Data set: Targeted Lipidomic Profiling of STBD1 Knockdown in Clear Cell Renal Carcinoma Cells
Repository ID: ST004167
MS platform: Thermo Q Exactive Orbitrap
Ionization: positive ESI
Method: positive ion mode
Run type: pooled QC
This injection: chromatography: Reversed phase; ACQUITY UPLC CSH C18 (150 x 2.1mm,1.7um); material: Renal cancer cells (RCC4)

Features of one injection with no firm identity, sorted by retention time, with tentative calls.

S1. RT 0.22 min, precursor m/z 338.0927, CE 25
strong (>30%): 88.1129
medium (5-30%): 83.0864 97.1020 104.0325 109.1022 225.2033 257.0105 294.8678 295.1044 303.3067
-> Fragments with one fitting formula: 109.1022 C8H13+, 97.1020 C7H13+, 88.1129 C5H14N+, 83.0864 C6H11+. The spectrum may be mixed.

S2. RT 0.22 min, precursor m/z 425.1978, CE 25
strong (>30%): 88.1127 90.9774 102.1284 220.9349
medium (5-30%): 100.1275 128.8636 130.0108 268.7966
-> Fragments with one fitting formula: 102.1284 C6H16N+, 88.1127 C5H14N+.

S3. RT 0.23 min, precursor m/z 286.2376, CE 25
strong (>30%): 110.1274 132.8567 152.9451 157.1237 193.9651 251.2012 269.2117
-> Best ion formula, uncertain: C16H32NO3+. Confidence 0.86.
Fragment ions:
- 269.2117: C16H29O3+ (NH3 lost)
- 251.2012: C16H27O2+ (H2O + NH3 lost)
- 157.1237: C9H17O2+
Ranked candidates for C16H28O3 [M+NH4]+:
- 3-oxo-2-pentyl-cyclopentanehexanoic acid, CCCCCC1C(=O)CCC1CCCCCC(=O)O (0.15)
- not listed (0.85)

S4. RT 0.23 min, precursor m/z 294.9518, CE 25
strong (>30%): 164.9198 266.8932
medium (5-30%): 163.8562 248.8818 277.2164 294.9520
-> Likely inorganic or metal-containing ion. Confidence 0.80. The spectrum may be mixed.

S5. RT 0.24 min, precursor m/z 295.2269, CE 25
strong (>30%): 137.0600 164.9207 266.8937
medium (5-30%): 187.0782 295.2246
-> Best ion formula, uncertain: C18H31O3+. A better scan would help confirm this. Some main peaks are unassigned, so the spectrum may be mixed. The spectrum may be mixed.

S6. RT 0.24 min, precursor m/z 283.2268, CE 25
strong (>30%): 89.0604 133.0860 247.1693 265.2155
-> Best ion formula, uncertain: C17H31O3+. Confidence 0.74. The spectrum may be mixed.

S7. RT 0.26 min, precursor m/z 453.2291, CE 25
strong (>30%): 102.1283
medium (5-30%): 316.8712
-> Fragments with one fitting formula: 102.1283 C6H16N+. Formula candidates: C28H29N4O2+, score 0.15.

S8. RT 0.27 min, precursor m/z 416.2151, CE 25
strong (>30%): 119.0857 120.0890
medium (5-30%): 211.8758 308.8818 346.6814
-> Best ion formula, uncertain: C24H31O6+. The selected precursor is its M+1 isotope peak.

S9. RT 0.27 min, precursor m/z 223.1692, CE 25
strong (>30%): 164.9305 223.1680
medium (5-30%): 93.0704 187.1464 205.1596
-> The ion is C14H23O2+. A better scan would help confirm this.

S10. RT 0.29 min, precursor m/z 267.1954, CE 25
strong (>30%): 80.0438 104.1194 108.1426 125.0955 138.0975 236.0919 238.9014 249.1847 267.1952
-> The ion is C16H27O3+. A better scan would help confirm this.

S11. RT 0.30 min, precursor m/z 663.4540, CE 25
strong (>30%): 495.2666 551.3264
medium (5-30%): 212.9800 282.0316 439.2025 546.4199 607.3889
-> The ion is C42H64O4P+. A better scan would help confirm this.

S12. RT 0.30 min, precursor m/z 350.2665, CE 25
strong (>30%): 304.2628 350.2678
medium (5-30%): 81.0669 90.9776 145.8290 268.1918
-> Best ion formula, uncertain: C19H37NNaO3+. A better scan would help confirm this. Confidence 0.71.
Fragment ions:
- 350.2678: C19H37NNaO3+ (precursor)
- 304.2628: C18H35NNaO+ (CH2O2 lost)
Ranked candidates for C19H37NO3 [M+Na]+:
- Val-C14:0, CCCCCCCCCCCCCC(=O)NC(C(=O)O)C(C)C (0.07)
- Ala-C16:0, CCCCCCCCCCCCCCCC(=O)NC(C)C(=O)O (0.03)
- not listed (0.90)

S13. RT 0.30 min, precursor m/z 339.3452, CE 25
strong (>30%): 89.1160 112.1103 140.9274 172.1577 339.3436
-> The ion is C22H44NO+. The selected precursor is its M+1 isotope peak.

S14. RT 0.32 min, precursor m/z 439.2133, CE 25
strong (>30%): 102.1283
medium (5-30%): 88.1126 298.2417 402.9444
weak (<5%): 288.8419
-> Fragments with one fitting formula: 102.1283 C6H16N+, 88.1126 C5H14N+.

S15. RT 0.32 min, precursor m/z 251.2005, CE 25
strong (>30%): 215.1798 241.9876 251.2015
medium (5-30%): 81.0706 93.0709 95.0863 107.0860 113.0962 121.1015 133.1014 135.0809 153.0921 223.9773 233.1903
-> The ion is C16H27O2+. Confidence 0.91.
Fragment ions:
- 251.2015: C16H27O2+ (precursor)
- 233.1903: C16H25O+ (H2O lost)
- 215.1798: C16H23+ (2 H2O lost)
- 153.0921: C9H13O2+ (C7H14 lost)
- 135.0809: C9H11O+
- 133.1014: C10H13+
- 121.1015: C9H13+
- 113.0962: C7H13O+
- 107.0860: C8H11+
- 95.0863: C7H11+
- 93.0709: C7H9+
- 81.0706: C6H9+

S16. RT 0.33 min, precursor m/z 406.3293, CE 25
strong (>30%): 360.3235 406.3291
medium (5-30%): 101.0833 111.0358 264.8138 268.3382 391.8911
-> Best ion formula, uncertain: C23H45NNaO3+. A better scan would help confirm this.

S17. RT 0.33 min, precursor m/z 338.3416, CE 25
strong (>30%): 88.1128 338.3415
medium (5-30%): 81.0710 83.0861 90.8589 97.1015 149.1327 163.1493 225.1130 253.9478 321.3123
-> Best ion formula, uncertain: C22H44NO+. Confidence 0.86.
Fragment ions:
- 338.3415: C22H44NO+ (precursor)
- 163.1493: C12H19+
- 149.1327: C11H17+
- 97.1015: C7H13+
- 88.1128: C5H14N+
- 83.0861: C6H11+
- 81.0710: C6H9+
Ranked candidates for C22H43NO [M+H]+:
- N-pentylheptadec-9-enamide, CCCCCCCC=CCCCCCCCC(=O)NCCCCC (0.43)
- not listed (0.57)

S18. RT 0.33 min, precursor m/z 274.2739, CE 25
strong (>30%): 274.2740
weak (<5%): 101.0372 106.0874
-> Best ion formula, uncertain: C16H36NO2+. A better scan would help confirm this. Confidence 0.75.
Fragment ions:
- 274.2740: C16H36NO2+ (precursor)
- 106.0874: C4H12NO2+
Ranked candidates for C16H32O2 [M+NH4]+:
- Palmitic acid, CCCCCCCCCCCCCCCC(=O)O (0.28)
- not listed (0.72)

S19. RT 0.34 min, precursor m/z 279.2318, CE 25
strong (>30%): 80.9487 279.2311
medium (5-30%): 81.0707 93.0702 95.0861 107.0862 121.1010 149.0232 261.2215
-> The ion is C18H31O2+. The spectrum may be mixed.

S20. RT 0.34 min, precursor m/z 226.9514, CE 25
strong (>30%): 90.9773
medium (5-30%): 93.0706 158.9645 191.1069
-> Reads as salt cluster ion (C3HO4F3Na3+). Confidence 0.97.

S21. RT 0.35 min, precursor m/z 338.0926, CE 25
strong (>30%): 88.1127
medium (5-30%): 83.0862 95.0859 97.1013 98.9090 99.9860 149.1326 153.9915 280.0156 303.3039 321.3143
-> Fragments with one fitting formula: 97.1013 C7H13+, 95.0859 C7H11+, 88.1127 C5H14N+, 83.0862 C6H11+. The spectrum may be mixed.

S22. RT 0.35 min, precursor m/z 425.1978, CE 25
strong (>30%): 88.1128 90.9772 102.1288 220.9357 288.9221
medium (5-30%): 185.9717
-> Fragments with one fitting formula: 102.1288 C6H16N+, 88.1128 C5H14N+. The spectrum may be mixed.

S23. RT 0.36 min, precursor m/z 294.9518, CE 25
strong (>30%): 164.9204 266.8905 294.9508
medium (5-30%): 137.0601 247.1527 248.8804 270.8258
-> Likely inorganic or metal-containing ion. Confidence 0.80. The spectrum may be mixed.

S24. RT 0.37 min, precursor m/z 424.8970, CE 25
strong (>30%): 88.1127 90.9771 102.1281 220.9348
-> Likely inorganic or metal-containing ion. Confidence 0.80. The spectrum may be mixed.

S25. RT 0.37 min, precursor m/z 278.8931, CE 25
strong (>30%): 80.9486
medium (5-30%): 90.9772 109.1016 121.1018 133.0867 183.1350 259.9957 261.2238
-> Likely inorganic or metal-containing ion. A better scan would help confirm this. Confidence 0.78. The spectrum may be mixed.

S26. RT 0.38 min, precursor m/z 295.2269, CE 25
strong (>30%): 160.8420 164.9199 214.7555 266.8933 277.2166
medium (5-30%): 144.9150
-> Best ion formula, uncertain: C18H31O3+. A better scan would help confirm this. Some main peaks are unassigned, so the spectrum may be mixed. The spectrum may be mixed.

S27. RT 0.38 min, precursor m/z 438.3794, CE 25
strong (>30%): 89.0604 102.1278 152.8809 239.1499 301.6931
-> The ion is C23H52NO6+. Class: Organooxygen compounds. A better scan would help confirm this. Confidence 0.94.
Fragment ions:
- 239.1499: C10H23O6+

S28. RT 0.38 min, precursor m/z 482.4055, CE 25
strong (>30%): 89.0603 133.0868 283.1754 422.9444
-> Likely formula C25H52O7 ([M+NH4]+, ion C25H56NO7+). A better scan would help confirm this. Confidence 0.91.
Ranked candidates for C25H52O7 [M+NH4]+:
- CCCCCCCCCCCCCOCCOCCOCCOCCOCCOCCO (0.23)
- CCCCCCCCCCCC(C)OCCOCCOCCOCCOCCOCCO (in silico) (0.05)
- not listed (0.72)

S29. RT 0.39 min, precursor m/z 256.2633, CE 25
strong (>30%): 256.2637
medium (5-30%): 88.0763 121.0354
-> The ion is C16H34NO+. A better scan would help confirm this. Confidence 0.90.
Fragment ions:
- 256.2637: C16H34NO+ (precursor)
- 88.0763: C4H10NO+
Ranked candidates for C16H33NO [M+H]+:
- Palmitamide, CCCCCCCCCCCCCCCC(N)=O (0.22)
- not listed (0.78)
